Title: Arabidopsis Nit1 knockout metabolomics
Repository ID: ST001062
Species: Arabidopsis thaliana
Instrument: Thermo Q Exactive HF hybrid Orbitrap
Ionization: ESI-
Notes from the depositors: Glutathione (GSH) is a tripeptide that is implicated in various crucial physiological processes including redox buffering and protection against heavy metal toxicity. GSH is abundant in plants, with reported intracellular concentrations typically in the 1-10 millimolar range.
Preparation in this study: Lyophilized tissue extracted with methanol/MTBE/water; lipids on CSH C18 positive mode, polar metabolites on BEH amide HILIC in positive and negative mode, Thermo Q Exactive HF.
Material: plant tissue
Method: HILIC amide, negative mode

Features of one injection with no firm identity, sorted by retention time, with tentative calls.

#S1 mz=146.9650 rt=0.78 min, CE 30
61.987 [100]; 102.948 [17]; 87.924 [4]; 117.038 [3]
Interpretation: Reads as inorganic or metal-containing ion. This scan alone may not settle the call.

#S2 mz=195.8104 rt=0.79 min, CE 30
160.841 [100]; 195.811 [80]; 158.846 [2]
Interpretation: Reads as inorganic or metal-containing ion.

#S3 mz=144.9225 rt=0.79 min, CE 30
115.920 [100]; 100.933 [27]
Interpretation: Reads as inorganic or metal-containing ion.

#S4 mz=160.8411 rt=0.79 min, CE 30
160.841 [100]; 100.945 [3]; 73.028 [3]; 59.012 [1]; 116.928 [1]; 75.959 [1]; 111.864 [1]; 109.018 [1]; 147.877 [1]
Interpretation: Reads as inorganic or metal-containing ion. This scan alone may not settle the call.

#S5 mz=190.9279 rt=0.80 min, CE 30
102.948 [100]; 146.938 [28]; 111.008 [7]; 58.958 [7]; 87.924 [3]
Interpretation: Reads as inorganic or metal-containing ion.

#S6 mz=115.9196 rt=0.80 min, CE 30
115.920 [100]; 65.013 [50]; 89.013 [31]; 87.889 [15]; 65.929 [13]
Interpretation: Reads as inorganic or metal-containing ion. This scan alone may not settle the call.

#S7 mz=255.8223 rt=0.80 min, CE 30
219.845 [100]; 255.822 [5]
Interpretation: Reads as inorganic or metal-containing ion. This scan alone may not settle the call.

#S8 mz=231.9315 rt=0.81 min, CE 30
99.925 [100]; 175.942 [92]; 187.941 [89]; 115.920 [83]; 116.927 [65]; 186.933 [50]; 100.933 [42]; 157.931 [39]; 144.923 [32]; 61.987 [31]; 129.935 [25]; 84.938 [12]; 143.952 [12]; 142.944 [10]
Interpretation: Reads as inorganic or metal-containing ion.

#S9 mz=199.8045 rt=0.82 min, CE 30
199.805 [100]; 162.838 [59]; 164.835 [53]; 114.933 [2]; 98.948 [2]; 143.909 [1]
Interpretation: Reads as inorganic or metal-containing ion. This scan alone may not settle the call.

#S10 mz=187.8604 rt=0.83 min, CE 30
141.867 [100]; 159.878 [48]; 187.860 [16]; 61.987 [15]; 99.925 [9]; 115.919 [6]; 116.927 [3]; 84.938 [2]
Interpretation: Reads as inorganic or metal-containing ion.

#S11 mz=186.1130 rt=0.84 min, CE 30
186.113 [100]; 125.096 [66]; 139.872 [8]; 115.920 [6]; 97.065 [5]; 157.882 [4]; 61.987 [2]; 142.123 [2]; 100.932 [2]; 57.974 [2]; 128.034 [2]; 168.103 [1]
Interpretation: Tentatively 9-amino-9-oxononanoic acid, NC(=O)CCCCCCCC(=O)O (C9H17NO3, [M-H]-).
Peaks:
  186.113: C9H16NO3- precursor
  125.096: C8H13O-
  97.065: C6H9O-
Chance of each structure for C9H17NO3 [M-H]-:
  9-amino-9-oxononanoic acid, NC(=O)CCCCCCCC(=O)O: 59%
  3-(2-amino-2-oxoethyl)-5-methylhexanoic acid, CC(C)CC(CC(N)=O)CC(=O)O: 4%
  none of these: 37%

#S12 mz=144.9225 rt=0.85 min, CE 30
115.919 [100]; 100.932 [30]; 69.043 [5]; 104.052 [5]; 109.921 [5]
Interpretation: Reads as inorganic or metal-containing ion.

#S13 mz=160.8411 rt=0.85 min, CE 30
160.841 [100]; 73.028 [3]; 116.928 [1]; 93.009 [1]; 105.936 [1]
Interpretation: Reads as inorganic or metal-containing ion. This scan alone may not settle the call.

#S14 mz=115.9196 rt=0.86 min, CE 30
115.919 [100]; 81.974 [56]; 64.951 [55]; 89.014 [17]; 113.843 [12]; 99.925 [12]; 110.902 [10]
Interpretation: Reads as inorganic or metal-containing ion.

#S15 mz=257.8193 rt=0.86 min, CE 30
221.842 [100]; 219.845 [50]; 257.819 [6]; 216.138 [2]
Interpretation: Reads as inorganic or metal-containing ion. This scan alone may not settle the call.

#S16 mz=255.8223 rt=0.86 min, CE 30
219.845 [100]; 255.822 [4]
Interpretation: Reads as inorganic or metal-containing ion. This scan alone may not settle the call.

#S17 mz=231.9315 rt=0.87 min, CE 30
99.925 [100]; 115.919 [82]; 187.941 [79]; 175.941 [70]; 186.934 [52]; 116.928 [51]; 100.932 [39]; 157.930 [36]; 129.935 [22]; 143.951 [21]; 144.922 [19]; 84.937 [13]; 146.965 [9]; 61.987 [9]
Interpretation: Reads as inorganic or metal-containing ion.

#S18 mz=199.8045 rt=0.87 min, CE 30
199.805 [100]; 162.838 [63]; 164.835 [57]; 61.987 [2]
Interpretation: Reads as inorganic or metal-containing ion. This scan alone may not settle the call.

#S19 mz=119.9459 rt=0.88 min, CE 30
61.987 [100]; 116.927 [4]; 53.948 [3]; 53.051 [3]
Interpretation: Reads as inorganic or metal-containing ion.

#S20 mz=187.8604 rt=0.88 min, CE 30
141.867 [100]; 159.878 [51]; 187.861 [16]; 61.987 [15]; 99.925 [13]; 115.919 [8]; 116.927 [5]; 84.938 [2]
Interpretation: Reads as inorganic or metal-containing ion.

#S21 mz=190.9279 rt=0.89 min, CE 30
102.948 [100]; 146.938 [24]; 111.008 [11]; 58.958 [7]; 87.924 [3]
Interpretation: Reads as inorganic or metal-containing ion.

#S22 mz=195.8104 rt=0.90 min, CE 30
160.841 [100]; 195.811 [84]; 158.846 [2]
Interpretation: Reads as inorganic or metal-containing ion.

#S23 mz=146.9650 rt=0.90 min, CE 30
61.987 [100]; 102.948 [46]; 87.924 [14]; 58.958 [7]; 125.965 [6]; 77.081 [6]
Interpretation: Reads as inorganic or metal-containing ion. The spectrum may be mixed.

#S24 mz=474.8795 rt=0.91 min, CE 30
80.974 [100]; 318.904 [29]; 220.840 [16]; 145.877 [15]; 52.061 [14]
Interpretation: Reads as inorganic or metal-containing ion.

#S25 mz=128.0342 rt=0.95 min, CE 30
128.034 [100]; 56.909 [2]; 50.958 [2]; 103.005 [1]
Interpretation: Best ion formula, uncertain: C5H6NO3-. This scan alone may not settle the call.

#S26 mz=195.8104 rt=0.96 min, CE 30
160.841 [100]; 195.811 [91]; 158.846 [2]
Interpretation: Reads as inorganic or metal-containing ion. This scan alone may not settle the call.

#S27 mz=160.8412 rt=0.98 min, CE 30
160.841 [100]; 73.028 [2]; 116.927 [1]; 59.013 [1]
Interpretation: Reads as inorganic or metal-containing ion. This scan alone may not settle the call.

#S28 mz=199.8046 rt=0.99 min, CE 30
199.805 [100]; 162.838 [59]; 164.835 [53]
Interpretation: Reads as inorganic or metal-containing ion. This scan alone may not settle the call.

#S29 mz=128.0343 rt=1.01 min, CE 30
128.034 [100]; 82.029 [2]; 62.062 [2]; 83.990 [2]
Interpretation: Best ion formula, uncertain: C5H6NO3-.
